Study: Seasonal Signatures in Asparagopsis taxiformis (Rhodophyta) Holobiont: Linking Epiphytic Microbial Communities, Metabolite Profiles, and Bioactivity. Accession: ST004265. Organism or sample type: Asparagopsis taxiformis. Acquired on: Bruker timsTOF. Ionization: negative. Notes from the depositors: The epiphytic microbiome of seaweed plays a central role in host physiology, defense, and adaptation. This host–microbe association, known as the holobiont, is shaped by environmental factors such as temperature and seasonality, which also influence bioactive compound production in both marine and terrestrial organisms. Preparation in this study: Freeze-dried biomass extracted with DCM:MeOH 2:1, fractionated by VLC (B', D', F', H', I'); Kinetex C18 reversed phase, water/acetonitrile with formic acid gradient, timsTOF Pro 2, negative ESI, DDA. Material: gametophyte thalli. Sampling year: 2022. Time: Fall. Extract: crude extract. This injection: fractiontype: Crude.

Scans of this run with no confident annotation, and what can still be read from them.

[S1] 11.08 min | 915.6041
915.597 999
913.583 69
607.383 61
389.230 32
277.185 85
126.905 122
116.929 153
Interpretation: Tentative composition C56H83O10-. A better scan would help confirm this.

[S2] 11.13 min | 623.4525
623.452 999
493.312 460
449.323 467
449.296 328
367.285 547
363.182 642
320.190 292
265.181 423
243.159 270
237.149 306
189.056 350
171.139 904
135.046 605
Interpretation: Ion C36H63O8-, likely [M-H]- of C36H64O8; structure open. (p = 0.78).
Peak assignments: 623.452: C36H63O8- precursor; 367.285: C22H39O4-; 265.181: C16H25O3-; 237.149: C14H21O3-; 189.056: C11H9O3-; 171.139: C10H19O2-; 135.046: C8H7O2-

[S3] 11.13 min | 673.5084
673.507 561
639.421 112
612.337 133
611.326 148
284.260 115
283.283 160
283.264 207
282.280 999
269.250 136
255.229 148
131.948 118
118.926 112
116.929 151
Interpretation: Formula candidates: C40H70N2O4P- (35% of fragment height).

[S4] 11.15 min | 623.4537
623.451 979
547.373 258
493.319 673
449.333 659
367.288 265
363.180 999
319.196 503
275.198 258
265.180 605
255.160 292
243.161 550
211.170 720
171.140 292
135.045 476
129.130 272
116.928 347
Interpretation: Tentative composition C36H63O8-. A better scan would help confirm this.

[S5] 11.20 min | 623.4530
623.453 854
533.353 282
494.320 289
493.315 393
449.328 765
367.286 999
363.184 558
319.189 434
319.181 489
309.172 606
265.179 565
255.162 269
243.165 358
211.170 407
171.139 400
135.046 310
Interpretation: Tentative composition C36H63O8-. A better scan would help confirm this.

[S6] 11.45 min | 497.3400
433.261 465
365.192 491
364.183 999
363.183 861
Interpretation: Tentative composition C29H50ClO4-. This ion alone may not settle the call. Much of the strong signal is not assigned to this ion.

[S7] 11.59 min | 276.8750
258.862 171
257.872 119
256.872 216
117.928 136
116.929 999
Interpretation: Reads as inorganic or metal-containing ion. (p = 0.80)

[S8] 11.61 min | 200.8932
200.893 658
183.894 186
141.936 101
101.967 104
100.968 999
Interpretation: Reads as inorganic or metal-containing ion. A better scan would help confirm this. (p = 0.78)

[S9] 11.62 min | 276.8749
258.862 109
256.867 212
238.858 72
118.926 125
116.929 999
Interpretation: Reads as inorganic or metal-containing ion. (p = 0.80)

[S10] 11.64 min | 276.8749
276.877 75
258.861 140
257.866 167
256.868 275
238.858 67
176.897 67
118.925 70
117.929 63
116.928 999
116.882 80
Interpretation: Reads as inorganic or metal-containing ion. (p = 0.80)

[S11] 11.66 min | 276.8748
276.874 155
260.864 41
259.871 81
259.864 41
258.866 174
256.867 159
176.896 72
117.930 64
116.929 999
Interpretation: Reads as inorganic or metal-containing ion. (p = 0.80)

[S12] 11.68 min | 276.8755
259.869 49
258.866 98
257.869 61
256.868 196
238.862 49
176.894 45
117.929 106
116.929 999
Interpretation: Reads as inorganic or metal-containing ion. (p = 0.80)

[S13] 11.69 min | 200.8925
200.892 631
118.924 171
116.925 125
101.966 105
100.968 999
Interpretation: Reads as inorganic or metal-containing ion. A better scan would help confirm this. (p = 0.78)

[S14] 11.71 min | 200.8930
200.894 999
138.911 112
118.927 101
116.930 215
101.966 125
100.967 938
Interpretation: Reads as inorganic or metal-containing ion. (p = 0.80)

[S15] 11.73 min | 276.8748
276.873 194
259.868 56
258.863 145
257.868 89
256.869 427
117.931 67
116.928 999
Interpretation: Reads as inorganic or metal-containing ion. (p = 0.80)

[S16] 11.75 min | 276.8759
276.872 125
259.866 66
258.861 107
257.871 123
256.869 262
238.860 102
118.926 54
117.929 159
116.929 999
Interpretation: Reads as inorganic or metal-containing ion. (p = 0.80)
